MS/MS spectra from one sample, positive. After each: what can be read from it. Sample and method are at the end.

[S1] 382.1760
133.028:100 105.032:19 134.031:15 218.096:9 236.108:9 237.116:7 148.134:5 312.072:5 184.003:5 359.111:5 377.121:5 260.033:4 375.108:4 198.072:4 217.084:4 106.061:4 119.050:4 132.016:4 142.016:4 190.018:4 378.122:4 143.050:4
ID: [M+NH4]+ of C21H20N2O4; probably CCc1ccccc1NC(=O)C1CCC(=O)N1C1OC(=O)c2ccccc21 or a near isomer. Class: Carboxylic acids and derivatives. (p = 0.82). RT 270 s.
Annotated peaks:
- 133.028 C8H5O2+
- 236.108 C16H14NO+
Chance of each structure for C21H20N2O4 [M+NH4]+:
- CCc1ccccc1NC(=O)C1CCC(=O)N1C1OC(=O)c2ccccc21 0.27
- Cc1ccc(C)c(NC(=O)C2CCC(=O)N2C2OC(=O)c3ccccc32)c1 0.10
- Cc1cccc(NC(=O)C2CCC(=O)N2C2OC(=O)c3ccccc32)c1C 0.09
- Cc1ccc(NC(=O)C2CCC(=O)N2C2OC(=O)c3ccccc32)cc1C 0.05
- Cc1cc(C)cc(NC(=O)C2CCC(=O)N2C2OC(=O)c3ccccc32)c1 0.05
- other 0.44

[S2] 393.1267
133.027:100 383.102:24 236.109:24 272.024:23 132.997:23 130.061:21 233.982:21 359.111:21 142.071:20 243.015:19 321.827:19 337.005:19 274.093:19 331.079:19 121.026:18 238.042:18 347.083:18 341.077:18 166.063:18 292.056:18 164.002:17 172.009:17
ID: Tentative composition C21H22NaO6+. This ion alone may not settle the call. Some main peaks are unassigned, so the spectrum may be mixed. RT 270 s.

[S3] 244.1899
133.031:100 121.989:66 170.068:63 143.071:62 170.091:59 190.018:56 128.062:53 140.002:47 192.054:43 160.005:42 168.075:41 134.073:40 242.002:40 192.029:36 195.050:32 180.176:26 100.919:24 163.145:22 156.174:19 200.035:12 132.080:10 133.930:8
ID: Neutral losses: CH2O2 + H2O to 180.176. By mass alone: 156.174 C10H22N+. RT 272 s.

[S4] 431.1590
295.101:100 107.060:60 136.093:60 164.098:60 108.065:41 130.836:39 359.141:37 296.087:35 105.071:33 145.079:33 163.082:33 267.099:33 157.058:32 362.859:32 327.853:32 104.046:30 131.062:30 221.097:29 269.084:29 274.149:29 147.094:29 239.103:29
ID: Tentative composition C25H23N2O5+. (p = 0.60). RT 272 s.
Annotated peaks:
- 105.071 C8H9+
- 107.060 C6H7N2+
- 108.065 C3H10NO3+
- 131.062 C8H7N2+
- 147.094 C9H11N2+
- 221.097 C16H13O+
- 239.103 C11H15N2O4+
- 267.099 C12H15N2O5+
- 359.141 C22H19N2O3+

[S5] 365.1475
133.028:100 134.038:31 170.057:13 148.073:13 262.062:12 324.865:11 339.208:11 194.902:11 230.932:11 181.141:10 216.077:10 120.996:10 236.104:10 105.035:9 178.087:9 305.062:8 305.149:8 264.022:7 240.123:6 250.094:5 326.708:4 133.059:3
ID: [M+H]+ of C21H20N2O4; probably CCc1ccccc1NC(=O)C1CCC(=O)N1C1OC(=O)c2ccccc21 or a near isomer. (p = 0.76). RT 281 s.
Annotated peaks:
- 105.035 C7H5O+
- 133.028 C8H5O2+
- 178.087 C10H12NO2+
Chance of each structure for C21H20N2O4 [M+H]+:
- Cc1ccc(NC(=O)C2CCC(=O)N2C2OC(=O)c3ccccc32)c(C)c1 0.18
- Cc1ccc(NC(=O)C2CCC(=O)N2C2OC(=O)c3ccccc32)cc1C 0.12
- CCc1ccc(NC(=O)C2CCC(=O)N2C2OC(=O)c3ccccc32)cc1 0.10
- CCc1ccccc1NC(=O)C1CCC(=O)N1C1OC(=O)c2ccccc21 0.10
- Cc1cc(C)cc(NC(=O)C2CCC(=O)N2C2OC(=O)c3ccccc32)c1 0.06
- other 0.44

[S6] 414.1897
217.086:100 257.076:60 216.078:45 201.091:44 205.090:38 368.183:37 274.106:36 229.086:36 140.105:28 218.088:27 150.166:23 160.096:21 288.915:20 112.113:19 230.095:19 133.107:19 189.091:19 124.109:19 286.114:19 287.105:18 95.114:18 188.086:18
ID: [M+H]+ of C23H27NO6; a weak lead is Cc1c(OCC(=O)NCC2CCC(C(=O)O)CC2)ccc2c3c(c(=O)oc12)CCC3 or something close to it. Class: Coumarins and derivatives. (p = 0.58). RT 282 s.
Annotated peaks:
- 112.113 C7H14N+
- 160.096 C7H14NO3+
- 189.091 C12H13O2+
- 201.091 C13H13O2+
- 217.086 C13H13O3+
- 229.086 C14H13O3+
- 274.106 C15H16NO4+
- 287.105 C20H15O2+
- 368.183 C22H26NO4+
Chance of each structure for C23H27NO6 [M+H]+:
- Cc1c(OCC(=O)NCC2CCC(C(=O)O)CC2)ccc2c3c(c(=O)oc12)CCC3 0.21
- Cc1cc(OCC(=O)NCC2CCC(C(=O)O)CC2)c2c3c(c(=O)oc2c1)CCC3 0.03
- other 0.76

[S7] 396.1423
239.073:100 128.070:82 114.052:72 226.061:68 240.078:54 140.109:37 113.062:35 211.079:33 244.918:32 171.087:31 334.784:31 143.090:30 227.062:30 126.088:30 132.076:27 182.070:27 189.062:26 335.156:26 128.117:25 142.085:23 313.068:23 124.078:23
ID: [M+H]+ of C22H21NO6; best candidate, uncertain: Cc1c(OCC(=O)N2CCC(C(=O)O)CC2)ccc2c1oc(=O)c1ccccc12. RT 284 s.

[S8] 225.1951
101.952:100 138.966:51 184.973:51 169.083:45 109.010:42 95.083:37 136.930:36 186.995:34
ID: Ion formula C13H25N2O+; adduct and structure open. A better scan would help confirm this. Some main peaks are unassigned, so the spectrum may be mixed. RT 297 s.

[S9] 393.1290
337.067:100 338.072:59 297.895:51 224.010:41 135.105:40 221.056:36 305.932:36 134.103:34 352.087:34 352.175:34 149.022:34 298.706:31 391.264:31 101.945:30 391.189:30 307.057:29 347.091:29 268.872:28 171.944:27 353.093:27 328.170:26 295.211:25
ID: Tentative composition C21H22NaO6+. This ion alone may not settle the call. Some main peaks are unassigned, so the spectrum may be mixed. RT 302 s.

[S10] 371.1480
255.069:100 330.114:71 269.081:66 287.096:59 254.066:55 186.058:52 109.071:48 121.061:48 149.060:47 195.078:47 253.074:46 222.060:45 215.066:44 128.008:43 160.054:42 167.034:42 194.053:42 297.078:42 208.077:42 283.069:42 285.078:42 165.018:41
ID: Tentative composition C21H23O6+. A better scan would help confirm this. Some main peaks are unassigned, so the spectrum may be mixed. RT 303 s.

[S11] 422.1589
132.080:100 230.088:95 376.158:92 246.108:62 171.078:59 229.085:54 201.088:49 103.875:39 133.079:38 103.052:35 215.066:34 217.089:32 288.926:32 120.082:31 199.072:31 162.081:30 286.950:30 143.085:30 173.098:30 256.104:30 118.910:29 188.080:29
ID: [M+H]+ of C24H23NO6; a weak lead is Cc1c(OCC(=O)NC(Cc2ccccc2)C(=O)O)ccc2c3c(c(=O)oc12)CCC3 or something close to it. Some main peaks are unassigned, so the spectrum may be mixed. RT 306 s.

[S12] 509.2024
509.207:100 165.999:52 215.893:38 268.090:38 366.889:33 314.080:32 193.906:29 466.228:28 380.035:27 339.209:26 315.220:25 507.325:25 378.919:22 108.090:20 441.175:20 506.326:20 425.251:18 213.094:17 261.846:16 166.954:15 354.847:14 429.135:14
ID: Ion formula C29H30N2NaO5+; adduct and structure open. This ion alone may not settle the call. RT 307 s.

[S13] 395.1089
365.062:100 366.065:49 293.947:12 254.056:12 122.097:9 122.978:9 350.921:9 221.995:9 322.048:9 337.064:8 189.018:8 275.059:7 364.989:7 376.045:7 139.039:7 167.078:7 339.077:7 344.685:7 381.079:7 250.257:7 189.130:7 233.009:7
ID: Tentative composition C20H20NaO7+. (p = 0.87). RT 315 s.
Annotated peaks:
- 189.130 C13H17O+
- 365.062 C18H14NaO7+

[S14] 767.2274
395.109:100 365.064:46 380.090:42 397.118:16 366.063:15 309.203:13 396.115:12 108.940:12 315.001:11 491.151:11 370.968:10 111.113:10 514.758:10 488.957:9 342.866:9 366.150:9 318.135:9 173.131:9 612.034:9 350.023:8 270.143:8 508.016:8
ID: Tentative composition C40H40NaO14+. (p = 0.83). RT 317 s.
Annotated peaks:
- 315.001 C11H7O11+

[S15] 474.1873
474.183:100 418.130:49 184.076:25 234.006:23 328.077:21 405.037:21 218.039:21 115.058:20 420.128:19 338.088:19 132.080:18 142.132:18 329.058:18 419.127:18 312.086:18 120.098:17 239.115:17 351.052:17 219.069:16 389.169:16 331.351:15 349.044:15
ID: Neutral losses: C4H8 to 418.130. By mass alone: 142.132 C7H16N3+. RT 317 s.

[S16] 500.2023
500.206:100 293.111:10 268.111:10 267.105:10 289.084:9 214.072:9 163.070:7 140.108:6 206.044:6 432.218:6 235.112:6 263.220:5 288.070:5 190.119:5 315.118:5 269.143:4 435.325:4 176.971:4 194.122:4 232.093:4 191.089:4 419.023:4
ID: Ion formula C28H31NNaO6+; adduct and structure open. Class: Neoflavonoids. This ion alone may not settle the call. (p = 0.98). RT 323 s.
Annotated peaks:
- 140.108 C8H14NO+
- 190.119 C10H17NNaO+
- 214.072 C9H12NO5+
- 232.093 C11H15NNaO3+
- 500.206 C28H31NNaO6+ (precursor)

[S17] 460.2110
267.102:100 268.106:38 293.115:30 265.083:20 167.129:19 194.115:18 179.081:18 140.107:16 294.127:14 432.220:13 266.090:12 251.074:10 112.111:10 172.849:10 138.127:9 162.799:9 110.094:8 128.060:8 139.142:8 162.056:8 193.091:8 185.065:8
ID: Ion formula C28H30NO5+; adduct and structure open. (p = 0.93). RT 324 s.
Annotated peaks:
- 112.111 C7H14N+
- 138.127 C9H16N+
- 140.107 C8H14NO+
- 162.056 C9H8NO2+
- 267.102 C17H15O3+
- 293.115 C19H17O3+
- 294.127 C22H16N+
- 432.220 C27H30NO4+
Chance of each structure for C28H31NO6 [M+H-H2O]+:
- CCc1cc2c(-c3ccccc3)cc(=O)oc2cc1OC(C)C(=O)NCC1CCC(C(=O)O)CC1 0.30
- other 0.70

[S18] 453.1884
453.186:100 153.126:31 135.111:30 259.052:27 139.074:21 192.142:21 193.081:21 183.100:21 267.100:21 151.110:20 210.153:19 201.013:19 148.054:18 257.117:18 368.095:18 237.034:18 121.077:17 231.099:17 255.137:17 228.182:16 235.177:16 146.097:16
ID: Ion formula C25H26N4NaO3+; adduct and structure open. Class: Carboxylic acids and derivatives. This ion alone may not settle the call. (p = 0.94). RT 326 s.
Annotated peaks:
- 121.077 C7H9N2+
- 135.111 C5H15N2O2+
- 146.097 C10H12N+
- 183.100 C8H16NaO3+
- 231.099 C12H16NaO3+
- 453.186 C25H26N4NaO3+ (precursor)

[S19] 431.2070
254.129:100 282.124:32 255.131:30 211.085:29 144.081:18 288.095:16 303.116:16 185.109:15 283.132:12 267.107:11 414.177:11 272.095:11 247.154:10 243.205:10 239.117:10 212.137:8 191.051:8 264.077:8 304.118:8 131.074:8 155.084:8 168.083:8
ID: [M+H]+ of C25H26N4O3; a weak lead is CCc1ccc(NC(=O)C(C)N2C(=O)N3CCc4c([nH]c5ccccc45)C3(C)C2=O)cc1 or something close to it. Class: Carboxylic acids and derivatives. (p = 0.51). RT 327 s.
Annotated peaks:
- 144.081 C10H10N+
- 185.109 C12H13N2+
- 239.117 C15H15N2O+
- 247.154 C13H19N4O+
- 254.129 C15H16N3O+
- 264.077 C15H10N3O2+
- 282.124 C16H16N3O2+
- 283.132 C18H19O3+
- 414.177 C25H24N3O3+

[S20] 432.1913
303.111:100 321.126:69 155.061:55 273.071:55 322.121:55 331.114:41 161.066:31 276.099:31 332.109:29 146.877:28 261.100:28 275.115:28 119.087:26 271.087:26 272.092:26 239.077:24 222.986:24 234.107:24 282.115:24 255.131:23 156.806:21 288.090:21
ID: Tentative composition C25H26N3O4+. (p = 0.89). RT 330 s.
Annotated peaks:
- 119.087 C9H11+
- 155.061 C10H7N2+
- 271.087 C18H11N2O+
- 272.092 C15H14NO4+
- 276.099 C13H14N3O4+
- 282.115 C17H16NO3+
- 303.111 C19H15N2O2+
- 332.109 C24H14NO+

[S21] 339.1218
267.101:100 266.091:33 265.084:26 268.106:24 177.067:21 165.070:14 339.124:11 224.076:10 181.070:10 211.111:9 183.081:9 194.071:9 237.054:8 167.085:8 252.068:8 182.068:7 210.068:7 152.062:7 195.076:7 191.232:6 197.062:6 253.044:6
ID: C20H19O5+; most likely C20H18O5 as [M+H]+. No structure assigned. (p = 0.84). RT 332 s.
Annotated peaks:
- 165.070 C13H9+
- 167.085 C13H11+
- 183.081 C13H11O+
- 197.062 C13H9O2+
- 211.111 C15H15O+
- 237.054 C15H9O3+
- 265.084 C17H13O3+
- 267.101 C17H15O3+
- 339.124 C20H19O5+ (precursor)
Chance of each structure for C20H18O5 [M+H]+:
- 2-(6-ethyl-2-oxo-4-phenylchromen-7-yl)oxypropanoic acid, CCc1cc2c(-c3ccccc3)cc(=O)oc2cc1OC(C)C(=O)O 0.44
- other 0.56

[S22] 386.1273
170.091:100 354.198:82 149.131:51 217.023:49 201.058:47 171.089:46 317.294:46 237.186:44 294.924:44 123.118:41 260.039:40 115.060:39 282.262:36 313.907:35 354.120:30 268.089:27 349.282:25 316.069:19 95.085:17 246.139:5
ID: Ion formula C21H18FN3NaO2+; adduct and structure open. This ion alone may not settle the call. RT 332 s.

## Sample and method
Instrument: maXis
Study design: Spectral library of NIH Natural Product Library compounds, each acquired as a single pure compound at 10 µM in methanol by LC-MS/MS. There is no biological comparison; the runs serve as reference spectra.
Run type: standard
Method: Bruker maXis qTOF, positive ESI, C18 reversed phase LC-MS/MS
Material: natural product library compound MLS001140934
Study: NIH Natural Products Library
